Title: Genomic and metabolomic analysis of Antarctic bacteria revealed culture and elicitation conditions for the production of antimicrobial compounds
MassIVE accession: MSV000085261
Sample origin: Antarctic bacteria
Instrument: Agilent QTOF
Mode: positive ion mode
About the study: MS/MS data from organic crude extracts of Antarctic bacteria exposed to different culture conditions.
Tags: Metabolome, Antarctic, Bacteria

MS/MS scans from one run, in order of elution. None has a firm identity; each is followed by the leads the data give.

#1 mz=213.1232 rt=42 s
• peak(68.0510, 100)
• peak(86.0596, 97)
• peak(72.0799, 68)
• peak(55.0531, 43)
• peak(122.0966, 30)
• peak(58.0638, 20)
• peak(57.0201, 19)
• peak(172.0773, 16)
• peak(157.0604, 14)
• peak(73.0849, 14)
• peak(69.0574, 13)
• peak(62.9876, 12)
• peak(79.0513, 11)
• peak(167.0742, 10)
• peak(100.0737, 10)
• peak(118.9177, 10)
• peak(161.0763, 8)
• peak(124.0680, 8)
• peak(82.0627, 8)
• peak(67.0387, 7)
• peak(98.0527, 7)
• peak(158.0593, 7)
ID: C10H17N2O3+; most likely C10H16N2O3 as [M+H]+. No structure assigned. Class: Carboxylic acids and derivatives.
Chance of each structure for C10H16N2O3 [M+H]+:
CC(C)C1NC(=O)C2CC(O)CN2C1=O (49%)
CC(C)C1NC(=O)C2C(O)CCN2C1=O (10%)
something else (41%)
Assigned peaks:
157.0604 = C6H9N2O3+ (C4H8 lost)
122.0966 = C8H12N+ (C2H5NO3 lost)
100.0737 = C5H10NO+
86.0596 = C4H8NO+
72.0799 = C4H10N+
58.0638 = C3H8N+
55.0531 = C4H7+

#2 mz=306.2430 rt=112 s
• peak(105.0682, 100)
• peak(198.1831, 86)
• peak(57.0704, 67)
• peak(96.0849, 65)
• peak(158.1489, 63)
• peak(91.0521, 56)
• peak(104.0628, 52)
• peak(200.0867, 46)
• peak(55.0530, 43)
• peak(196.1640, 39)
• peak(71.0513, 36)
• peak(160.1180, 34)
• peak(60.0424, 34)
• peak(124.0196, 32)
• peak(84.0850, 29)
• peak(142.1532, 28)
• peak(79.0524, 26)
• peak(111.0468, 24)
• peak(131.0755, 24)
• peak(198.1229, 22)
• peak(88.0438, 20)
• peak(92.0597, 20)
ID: Ion formula probably C19H32NO2+. Much of the strong signal is not assigned to this ion.

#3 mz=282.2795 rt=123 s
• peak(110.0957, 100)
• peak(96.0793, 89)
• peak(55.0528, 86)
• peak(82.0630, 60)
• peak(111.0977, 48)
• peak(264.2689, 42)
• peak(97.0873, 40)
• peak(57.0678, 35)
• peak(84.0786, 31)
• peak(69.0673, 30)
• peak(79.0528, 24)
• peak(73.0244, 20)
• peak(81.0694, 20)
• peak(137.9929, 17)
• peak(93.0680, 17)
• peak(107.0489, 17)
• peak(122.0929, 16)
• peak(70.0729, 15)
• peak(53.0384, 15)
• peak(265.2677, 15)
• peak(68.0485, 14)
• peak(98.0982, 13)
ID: Ion formula probably C18H36NO+.
Assigned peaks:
264.2689 = C18H34N+ (H2O lost)
110.0957 = C7H12N+
96.0793 = C6H10N+
93.0680 = C7H9+
81.0694 = C6H9+
79.0528 = C6H7+
68.0485 = C4H6N+
55.0528 = C4H7+
53.0384 = C4H5+

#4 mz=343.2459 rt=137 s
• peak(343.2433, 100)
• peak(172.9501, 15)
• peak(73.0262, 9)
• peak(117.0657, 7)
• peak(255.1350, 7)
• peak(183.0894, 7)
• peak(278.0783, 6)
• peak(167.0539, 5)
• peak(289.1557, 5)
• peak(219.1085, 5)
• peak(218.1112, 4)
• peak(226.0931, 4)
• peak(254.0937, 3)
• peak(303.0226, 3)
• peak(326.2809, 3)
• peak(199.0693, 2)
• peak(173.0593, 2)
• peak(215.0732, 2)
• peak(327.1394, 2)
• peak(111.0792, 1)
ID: The ion is C17H36NaO5+. This ion alone may not settle the call.

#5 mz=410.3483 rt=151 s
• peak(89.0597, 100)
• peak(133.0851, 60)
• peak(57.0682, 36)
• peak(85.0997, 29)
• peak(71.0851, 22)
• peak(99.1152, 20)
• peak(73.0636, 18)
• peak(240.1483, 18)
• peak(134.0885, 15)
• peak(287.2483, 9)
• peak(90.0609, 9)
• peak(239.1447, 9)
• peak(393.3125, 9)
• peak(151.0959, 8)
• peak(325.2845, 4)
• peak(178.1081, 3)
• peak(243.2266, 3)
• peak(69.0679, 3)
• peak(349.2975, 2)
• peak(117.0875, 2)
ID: [M+NH4]+ of C21H44O6; a weak lead is 2-[2-[2-[2-(2-undecoxyethoxy)ethoxy]ethoxy]ethoxy]ethanol, CCCCCCCCCCCOCCOCCOCCOCCOCCO or something close to it. Class: Organooxygen compounds.
Chance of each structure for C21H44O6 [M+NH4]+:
2-[2-[2-[2-(2-undecoxyethoxy)ethoxy]ethoxy]ethoxy]ethanol, CCCCCCCCCCCOCCOCCOCCOCCOCCO (55%)
CC(C)CCCCCCCCOCCOCCOCCOCCOCCO (6%)
CCCCCCCC(C)CCOCCOCCOCCOCCOCCO (5%)
CCC(C)CCCCCCCOCCOCCOCCOCCOCCO (5%)
something else (29%)
Assigned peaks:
151.0959 = C6H15O4+
99.1152 = C7H15+
85.0997 = C6H13+
73.0636 = C4H9O+
71.0851 = C5H11+
57.0682 = C4H9+

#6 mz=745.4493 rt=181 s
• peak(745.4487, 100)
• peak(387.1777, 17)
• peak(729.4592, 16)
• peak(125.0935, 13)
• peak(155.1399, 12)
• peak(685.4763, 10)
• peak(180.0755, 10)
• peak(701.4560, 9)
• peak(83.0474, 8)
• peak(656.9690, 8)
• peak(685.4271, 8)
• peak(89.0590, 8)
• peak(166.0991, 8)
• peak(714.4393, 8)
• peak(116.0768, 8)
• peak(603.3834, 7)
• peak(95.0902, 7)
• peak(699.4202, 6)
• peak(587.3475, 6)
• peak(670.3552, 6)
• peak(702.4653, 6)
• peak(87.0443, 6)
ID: Mass differences fit CO2 to 701.4560, C2H4O2 to 685.4271. Fragments with one fitting formula: 89.0590 C4H9O2+, 87.0443 C4H7O2+. Possible markers: 89.0590 (polyethylene glycol unit).

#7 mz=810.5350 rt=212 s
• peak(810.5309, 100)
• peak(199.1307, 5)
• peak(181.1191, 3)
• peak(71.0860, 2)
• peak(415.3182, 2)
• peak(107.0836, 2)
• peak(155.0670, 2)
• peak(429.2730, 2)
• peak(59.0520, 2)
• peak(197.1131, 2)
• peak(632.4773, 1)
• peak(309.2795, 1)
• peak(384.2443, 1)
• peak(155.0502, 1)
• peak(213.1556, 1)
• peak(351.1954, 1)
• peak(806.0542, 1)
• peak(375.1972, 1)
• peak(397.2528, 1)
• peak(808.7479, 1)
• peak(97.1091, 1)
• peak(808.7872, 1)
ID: Ion formula probably C44H76NO12+.
Chance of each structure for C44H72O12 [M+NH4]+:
Tetranactin, CCC1CC2CCC(O2)C(C)C(=O)OC(CC)CC2CCC(O2)C(C)C(=O)OC(CC)CC2CCC(O2)C(C)C(=O)OC(CC)CC2CCC(O2)C(C)C(=O)O1 (44%)
something else (56%)
Assigned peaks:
810.5309 = C44H76NO12+ (precursor)
429.2730 = C30H37O2+
415.3182 = C27H43O3+
397.2528 = C29H33O+
351.1954 = C23H27O3+
309.2795 = C20H37O2+
199.1307 = C11H19O3+
155.0502 = C11H7O+
107.0836 = C8H11+
71.0860 = C5H11+
